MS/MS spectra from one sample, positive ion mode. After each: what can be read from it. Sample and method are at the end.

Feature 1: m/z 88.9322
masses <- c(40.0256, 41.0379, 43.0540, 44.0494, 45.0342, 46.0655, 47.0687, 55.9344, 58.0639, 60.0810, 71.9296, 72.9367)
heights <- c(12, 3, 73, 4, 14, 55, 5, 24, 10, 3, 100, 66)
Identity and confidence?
Probably not a sample metabolite as such: iron adduct ion, FeHO2+.

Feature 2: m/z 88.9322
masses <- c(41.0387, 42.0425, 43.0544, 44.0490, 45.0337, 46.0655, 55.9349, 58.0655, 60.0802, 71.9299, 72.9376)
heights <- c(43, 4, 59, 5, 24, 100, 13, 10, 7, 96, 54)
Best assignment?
Probably not a sample metabolite as such: iron adduct ion, FeHO2+.

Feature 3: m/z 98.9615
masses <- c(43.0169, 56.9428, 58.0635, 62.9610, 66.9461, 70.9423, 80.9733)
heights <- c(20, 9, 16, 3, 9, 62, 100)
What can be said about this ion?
Likely inorganic or metal-containing ion.

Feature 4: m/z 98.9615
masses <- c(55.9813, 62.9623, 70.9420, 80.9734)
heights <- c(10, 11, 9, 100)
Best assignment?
Likely inorganic or metal-containing ion.

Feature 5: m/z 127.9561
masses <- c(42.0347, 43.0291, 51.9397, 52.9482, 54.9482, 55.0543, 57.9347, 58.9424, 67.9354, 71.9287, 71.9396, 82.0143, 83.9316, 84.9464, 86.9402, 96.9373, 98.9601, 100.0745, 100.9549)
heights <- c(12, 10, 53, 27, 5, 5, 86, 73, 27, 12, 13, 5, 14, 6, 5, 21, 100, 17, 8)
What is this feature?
Likely inorganic or metal-containing ion.

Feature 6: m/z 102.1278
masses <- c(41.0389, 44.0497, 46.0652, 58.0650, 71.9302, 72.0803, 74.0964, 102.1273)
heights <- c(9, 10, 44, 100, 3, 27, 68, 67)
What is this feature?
Likely Triethylamine, CCN(CC)CC (C6H15N, [M+H]+). Class: Organonitrogen compounds.
Structure candidates for C6H15N [M+H]+, most likely first: Triethylamine, CCN(CC)CC (0.80); other (0.20)
Peak formulas, by exact mass: 102.1273 precursor; 74.0964 C4H12N+; 72.0803 C4H10N+; 58.0650 C3H8N+; 46.0652 C2H8N+; 44.0497 C2H6N+; 41.0389 C3H5+

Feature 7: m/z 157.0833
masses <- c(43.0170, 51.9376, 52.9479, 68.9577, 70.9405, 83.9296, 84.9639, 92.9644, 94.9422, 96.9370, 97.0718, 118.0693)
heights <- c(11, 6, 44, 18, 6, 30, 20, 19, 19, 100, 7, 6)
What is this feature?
Likely inorganic or metal-containing ion.

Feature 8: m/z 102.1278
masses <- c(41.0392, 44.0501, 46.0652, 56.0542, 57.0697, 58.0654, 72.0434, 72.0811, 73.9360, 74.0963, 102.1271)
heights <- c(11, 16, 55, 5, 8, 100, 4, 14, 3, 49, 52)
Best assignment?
Likely Triethylamine, CCN(CC)CC (C6H15N, [M+H]+). Class: Organonitrogen compounds.
Structure candidates for C6H15N [M+H]+, most likely first: Triethylamine, CCN(CC)CC (0.80); other (0.20)
Peak formulas, by exact mass: 102.1271 precursor; 74.0963 C4H12N+; 72.0811 C4H10N+; 58.0654 C3H8N+; 57.0697 C4H9+; 46.0652 C2H8N+; 44.0501 C2H6N+; 41.0392 C3H5+

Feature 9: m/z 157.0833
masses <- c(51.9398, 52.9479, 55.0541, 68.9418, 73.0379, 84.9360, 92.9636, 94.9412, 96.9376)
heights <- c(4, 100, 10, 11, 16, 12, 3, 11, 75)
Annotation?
Likely inorganic or metal-containing ion.

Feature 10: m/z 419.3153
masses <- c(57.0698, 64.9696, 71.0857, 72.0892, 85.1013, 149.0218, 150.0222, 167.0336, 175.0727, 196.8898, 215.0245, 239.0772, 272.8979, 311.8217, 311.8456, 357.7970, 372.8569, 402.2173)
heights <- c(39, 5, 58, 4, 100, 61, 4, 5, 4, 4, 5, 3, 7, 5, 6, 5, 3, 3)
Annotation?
Best ion formula, uncertain: C26H43O4+. This spectrum alone may not be enough to confirm it.
Peak formulas, by exact mass: 167.0336 C8H7O4+; 85.1013 C6H13+; 71.0857 C5H11+; 57.0698 C4H9+

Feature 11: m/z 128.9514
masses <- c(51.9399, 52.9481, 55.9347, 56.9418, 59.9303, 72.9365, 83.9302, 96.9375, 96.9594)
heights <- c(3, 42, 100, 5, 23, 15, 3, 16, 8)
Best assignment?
Likely inorganic or metal-containing ion.

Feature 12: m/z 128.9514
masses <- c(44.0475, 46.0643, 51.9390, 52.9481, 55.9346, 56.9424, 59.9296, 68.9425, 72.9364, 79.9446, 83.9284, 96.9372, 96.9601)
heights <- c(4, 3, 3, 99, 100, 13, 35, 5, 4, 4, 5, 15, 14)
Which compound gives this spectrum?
Likely inorganic or metal-containing ion.

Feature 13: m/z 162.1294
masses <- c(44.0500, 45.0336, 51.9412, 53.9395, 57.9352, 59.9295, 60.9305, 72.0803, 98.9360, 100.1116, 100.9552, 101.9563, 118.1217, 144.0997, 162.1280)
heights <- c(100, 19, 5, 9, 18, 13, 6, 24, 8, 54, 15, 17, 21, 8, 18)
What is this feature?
Low-mass fragments fit 100.1116 C6H14N+, 72.0803 C4H10N+, 44.0500 C2H6N+. No confident formula. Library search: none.

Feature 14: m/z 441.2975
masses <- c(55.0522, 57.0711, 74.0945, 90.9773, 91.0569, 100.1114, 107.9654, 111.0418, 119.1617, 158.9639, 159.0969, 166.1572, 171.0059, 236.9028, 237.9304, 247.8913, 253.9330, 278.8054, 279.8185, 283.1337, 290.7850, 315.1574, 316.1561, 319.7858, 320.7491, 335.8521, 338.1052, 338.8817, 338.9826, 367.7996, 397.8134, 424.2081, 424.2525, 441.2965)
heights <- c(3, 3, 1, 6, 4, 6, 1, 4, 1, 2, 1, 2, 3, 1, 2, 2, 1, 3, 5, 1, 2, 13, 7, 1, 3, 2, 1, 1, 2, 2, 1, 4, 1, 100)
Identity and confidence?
Best ion formula, uncertain: C26H42NaO4+.

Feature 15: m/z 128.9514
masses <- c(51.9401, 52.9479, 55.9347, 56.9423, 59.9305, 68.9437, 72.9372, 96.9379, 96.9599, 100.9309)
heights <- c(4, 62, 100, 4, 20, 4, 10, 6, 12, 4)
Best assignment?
Likely inorganic or metal-containing ion.

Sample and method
Organism: Homo sapiens
Mass spectrometer: 6545 Q-TOF LC/MS
Dataset: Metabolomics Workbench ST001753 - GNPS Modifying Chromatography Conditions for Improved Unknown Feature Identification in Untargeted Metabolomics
